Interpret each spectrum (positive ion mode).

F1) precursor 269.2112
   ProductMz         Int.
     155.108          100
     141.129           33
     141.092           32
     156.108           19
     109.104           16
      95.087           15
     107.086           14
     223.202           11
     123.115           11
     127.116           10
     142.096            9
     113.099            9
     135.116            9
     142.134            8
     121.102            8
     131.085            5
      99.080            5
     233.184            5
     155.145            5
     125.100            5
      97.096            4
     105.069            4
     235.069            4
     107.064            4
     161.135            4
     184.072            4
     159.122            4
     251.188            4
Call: Tentative composition C16H29O3+. Confidence 0.78. Elutes at 5.8 min.
Assigned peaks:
  95.087 C7H11+
  99.080 C6H11O+
  105.069 C8H9+
  107.086 C8H11+
  121.102 C9H13+
  131.085 C10H11+
  135.116 C10H15+
  141.092 C8H13O2+
  141.129 C9H17O+
  155.108 C9H15O2+

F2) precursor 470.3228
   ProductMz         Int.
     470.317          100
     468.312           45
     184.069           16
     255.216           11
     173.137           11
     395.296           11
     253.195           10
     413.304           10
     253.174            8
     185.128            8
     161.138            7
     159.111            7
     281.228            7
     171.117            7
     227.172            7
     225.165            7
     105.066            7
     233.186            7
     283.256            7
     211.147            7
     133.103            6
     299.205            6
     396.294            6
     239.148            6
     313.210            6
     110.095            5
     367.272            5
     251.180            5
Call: Fragments with one fitting formula: 171.117 C13H15+. No formula scored well. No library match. Elutes at 5.0 min.

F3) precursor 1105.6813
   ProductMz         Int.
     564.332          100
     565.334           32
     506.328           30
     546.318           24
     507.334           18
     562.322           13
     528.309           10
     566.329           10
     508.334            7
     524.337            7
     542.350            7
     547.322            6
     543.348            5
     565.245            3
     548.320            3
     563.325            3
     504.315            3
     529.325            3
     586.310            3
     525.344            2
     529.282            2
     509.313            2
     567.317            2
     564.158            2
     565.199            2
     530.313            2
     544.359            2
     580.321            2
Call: Tentative composition C58H102N2NaO12S2+. Some main peaks are unassigned, so the spectrum may be mixed. Elutes at 5.5 min.

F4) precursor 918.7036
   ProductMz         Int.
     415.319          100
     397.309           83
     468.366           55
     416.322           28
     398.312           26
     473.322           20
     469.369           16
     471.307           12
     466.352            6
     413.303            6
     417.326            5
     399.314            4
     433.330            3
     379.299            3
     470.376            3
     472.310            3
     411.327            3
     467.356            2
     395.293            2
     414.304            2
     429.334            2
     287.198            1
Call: Tentative composition C54H96NO10+. This ion alone may not settle the call. Confidence 0.84. Elutes at 5.7 min.
Assigned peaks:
  397.309 C27H41O2+
  413.303 C27H41O3+
  415.319 C27H43O3+
  466.352 C27H48NO5+
  473.322 C36H41+

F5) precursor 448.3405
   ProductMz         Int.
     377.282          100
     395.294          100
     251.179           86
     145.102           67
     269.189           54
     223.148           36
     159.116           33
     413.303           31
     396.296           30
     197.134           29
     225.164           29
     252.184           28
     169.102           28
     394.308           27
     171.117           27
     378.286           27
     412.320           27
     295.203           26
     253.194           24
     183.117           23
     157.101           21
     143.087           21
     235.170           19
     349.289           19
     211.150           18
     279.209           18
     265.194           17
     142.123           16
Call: Tentative composition C27H46NO4+. Class: Steroids and steroid derivatives. Confidence 0.86. Elutes at 5.0 min.
Assigned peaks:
  142.123 C8H16NO+
  143.087 C11H11+
  145.102 C11H13+
  157.101 C12H13+
  159.116 C12H15+
  169.102 C13H13+
  171.117 C13H15+
  183.117 C14H15+
  197.134 C15H17+
  211.150 C16H19+
  223.148 C17H19+
  225.164 C17H21+
  235.170 C15H23O2+
  349.289 C26H37+ (loss of CH9NO4)
  377.282 C27H37O+ (loss of H9NO3)
  395.294 C27H39O2+ (loss of 2 H2O + NH3)
  412.320 C27H42NO2+ (loss of 2 H2O)
  413.303 C27H41O3+ (loss of H2O + NH3)

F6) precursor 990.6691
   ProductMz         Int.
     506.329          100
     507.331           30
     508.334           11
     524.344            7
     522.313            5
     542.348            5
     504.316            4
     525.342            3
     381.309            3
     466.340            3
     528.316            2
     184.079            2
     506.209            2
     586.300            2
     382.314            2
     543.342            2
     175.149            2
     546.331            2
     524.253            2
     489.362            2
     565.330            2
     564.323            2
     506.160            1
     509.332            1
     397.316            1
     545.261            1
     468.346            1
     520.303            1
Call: Tentative composition C56H93N3NaO10+. This ion alone may not settle the call. Confidence 0.80. Elutes at 5.5 min.

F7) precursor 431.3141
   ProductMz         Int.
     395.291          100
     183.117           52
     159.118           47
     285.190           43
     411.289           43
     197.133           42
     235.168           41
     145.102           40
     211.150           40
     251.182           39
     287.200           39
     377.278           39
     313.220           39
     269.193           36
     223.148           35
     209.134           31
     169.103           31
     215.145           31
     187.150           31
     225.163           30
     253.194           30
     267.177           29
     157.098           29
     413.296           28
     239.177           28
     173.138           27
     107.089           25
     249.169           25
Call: Ion formula C27H43O4+; adduct and structure open. Elutes at 5.5 min.

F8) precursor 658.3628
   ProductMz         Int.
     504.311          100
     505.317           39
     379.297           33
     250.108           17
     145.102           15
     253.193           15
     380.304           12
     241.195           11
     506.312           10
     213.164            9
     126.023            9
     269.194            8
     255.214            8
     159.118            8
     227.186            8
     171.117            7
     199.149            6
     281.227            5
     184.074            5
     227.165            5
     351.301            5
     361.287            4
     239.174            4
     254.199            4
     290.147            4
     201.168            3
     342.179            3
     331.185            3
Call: Tentative composition C35H54NaO10+. The selected precursor is its M+1 isotope peak. Confidence 0.71. Elutes at 5.2 min.

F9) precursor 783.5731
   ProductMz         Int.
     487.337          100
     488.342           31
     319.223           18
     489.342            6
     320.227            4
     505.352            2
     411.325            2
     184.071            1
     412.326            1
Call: A weak lead: PC 34:1, C42H82NO8P, [M+Na]+. The selected precursor is its M+1 isotope peak. Confidence 0.66. Elutes at 6.5 min.

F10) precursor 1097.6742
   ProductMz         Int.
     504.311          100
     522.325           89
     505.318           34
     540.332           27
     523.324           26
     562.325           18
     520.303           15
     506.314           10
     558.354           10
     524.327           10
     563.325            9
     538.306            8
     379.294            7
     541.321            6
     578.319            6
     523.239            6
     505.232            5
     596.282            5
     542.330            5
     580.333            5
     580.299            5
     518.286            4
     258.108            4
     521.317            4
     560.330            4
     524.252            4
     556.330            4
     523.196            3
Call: Ion formula C52H104N2NaO16P2+; adduct and structure open. This ion alone may not settle the call. Some main peaks are unassigned, so the spectrum may be mixed. Elutes at 5.0 min.

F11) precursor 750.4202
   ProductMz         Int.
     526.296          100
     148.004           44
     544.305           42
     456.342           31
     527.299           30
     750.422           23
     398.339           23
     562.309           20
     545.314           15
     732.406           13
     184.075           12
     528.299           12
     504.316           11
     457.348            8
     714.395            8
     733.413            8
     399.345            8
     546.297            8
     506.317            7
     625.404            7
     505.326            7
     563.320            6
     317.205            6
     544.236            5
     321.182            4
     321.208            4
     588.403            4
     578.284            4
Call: Formula candidates: C43H60NO10+ 0.42. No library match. Elutes at 5.9 min.

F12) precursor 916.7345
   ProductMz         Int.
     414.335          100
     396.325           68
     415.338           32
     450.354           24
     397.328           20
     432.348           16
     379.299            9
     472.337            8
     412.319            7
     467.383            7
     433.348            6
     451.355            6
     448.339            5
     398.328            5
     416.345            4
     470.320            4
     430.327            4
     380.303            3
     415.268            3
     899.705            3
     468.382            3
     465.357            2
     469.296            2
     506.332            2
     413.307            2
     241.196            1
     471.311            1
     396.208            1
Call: Likely formula C27H47NO4 ([2M+NH4]+, ion C54H98N3O8+). This ion alone may not settle the call. Confidence 0.88. Elutes at 5.2 min.
Assigned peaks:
  432.348 C27H46NO3+
  433.348 C31H45O+
  467.383 C27H51N2O4+

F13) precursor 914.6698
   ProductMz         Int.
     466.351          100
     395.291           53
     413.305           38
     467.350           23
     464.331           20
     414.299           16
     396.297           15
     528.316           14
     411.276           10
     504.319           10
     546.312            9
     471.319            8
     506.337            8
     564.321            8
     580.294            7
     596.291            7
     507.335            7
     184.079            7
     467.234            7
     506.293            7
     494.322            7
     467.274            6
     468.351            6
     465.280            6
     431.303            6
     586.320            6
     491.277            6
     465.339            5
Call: Likely formula C27H44O5 ([2M+NH4]+, ion C54H92NO10+). This ion alone may not settle the call. Confidence 0.89. Elutes at 5.6 min.
Assigned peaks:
  395.291 C27H39O2+
  411.276 C23H39O6+
  413.305 C27H41O3+
  414.299 C26H40NO3+
  431.303 C23H43O7+
  464.331 C34H42N+
  465.280 C33H37O2+
  467.234 C35H31O+
  467.274 C36H35+
  467.350 C31H47O3+
  504.319 C25H46NO9+
  506.293 C24H44NO10+
  528.316 C27H46NO9+
  546.312 C30H44NO8+
  564.321 C30H46NO9+

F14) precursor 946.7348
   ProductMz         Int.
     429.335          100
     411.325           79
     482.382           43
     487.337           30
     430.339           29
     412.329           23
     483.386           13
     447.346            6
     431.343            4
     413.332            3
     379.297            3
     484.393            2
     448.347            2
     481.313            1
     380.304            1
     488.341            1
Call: Tentative composition C56H100NO10+. This ion alone may not settle the call. Confidence 0.72. Elutes at 6.5 min.
Assigned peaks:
  411.325 C28H43O2+
  429.335 C28H45O3+
  447.346 C28H47O4+

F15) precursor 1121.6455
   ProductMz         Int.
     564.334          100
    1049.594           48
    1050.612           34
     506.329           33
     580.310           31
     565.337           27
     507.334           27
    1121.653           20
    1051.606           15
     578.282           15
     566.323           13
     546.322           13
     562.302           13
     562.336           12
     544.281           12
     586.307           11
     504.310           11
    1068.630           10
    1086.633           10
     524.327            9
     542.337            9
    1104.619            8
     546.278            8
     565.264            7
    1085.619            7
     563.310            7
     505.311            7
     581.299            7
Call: Tentative composition C58H102KN2O12S2+. This ion alone may not settle the call. Some main peaks are unassigned, so the spectrum may be mixed. Elutes at 5.5 min.

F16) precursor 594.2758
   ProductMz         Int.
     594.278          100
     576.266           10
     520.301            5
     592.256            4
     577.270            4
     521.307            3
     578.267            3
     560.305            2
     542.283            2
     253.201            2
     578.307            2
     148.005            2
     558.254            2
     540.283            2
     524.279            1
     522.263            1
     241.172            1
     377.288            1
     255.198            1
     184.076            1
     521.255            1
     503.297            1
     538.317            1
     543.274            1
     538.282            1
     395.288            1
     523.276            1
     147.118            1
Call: Precursor loses H2O to 576.266, 2 H2O to 558.254. No formula scored well. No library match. Elutes at 4.5 min.

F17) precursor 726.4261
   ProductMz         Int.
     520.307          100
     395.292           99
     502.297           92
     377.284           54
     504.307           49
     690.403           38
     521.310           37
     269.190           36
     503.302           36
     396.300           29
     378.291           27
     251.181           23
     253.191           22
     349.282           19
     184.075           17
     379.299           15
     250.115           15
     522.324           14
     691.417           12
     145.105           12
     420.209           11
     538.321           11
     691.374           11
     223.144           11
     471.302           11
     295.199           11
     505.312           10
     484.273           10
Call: Precursor loses 2 H2O to 690.403. Formula candidates: C47H56N3O4+ 0.41. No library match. Elutes at 5.6 min.

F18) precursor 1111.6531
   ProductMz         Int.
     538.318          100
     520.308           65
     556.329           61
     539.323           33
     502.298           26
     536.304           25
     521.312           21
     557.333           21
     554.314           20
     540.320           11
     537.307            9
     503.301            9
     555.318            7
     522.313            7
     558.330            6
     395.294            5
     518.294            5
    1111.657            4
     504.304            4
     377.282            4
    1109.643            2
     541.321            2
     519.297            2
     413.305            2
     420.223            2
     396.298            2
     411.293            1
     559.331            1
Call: Ion formula C58H99N2O14S2+; adduct and structure open. This ion alone may not settle the call. Some main peaks are unassigned, so the spectrum may be mixed. Elutes at 4.5 min.

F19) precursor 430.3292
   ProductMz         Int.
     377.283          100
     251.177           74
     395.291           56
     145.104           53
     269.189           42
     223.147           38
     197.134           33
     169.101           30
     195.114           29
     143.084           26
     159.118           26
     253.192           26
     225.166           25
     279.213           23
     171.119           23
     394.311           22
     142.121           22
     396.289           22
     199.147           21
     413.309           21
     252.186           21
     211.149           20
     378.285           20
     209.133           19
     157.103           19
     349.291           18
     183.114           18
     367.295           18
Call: Tentative composition C27H44NO3+. A better scan would help confirm this. Confidence 0.87. Elutes at 4.9 min.
Assigned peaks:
  142.121 C8H16NO+
  157.103 C12H13+
  159.118 C12H15+
  169.101 C13H13+
  171.119 C13H15+
  197.134 C15H17+
  199.147 C15H19+
  209.133 C16H17+
  211.149 C16H19+
  223.147 C17H19+
  225.166 C17H21+
  269.189 C19H25O+
  349.291 C26H37+ (loss of CH7NO3)
  377.283 C27H37O+ (loss of 2 H2O + NH3)
  394.311 C27H40NO+ (loss of 2 H2O)
  395.291 C27H39O2+ (loss of H2O + NH3)
  396.289 C26H38NO2+ (loss of CH6O)
  413.309 C27H41O3+ (loss of NH3)

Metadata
Source given for the study: animalia
Instrument: maXis
Preparation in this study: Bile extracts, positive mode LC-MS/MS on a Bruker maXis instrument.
Method: positive mode LC-MS/MS, maXis
Material: bile
Study: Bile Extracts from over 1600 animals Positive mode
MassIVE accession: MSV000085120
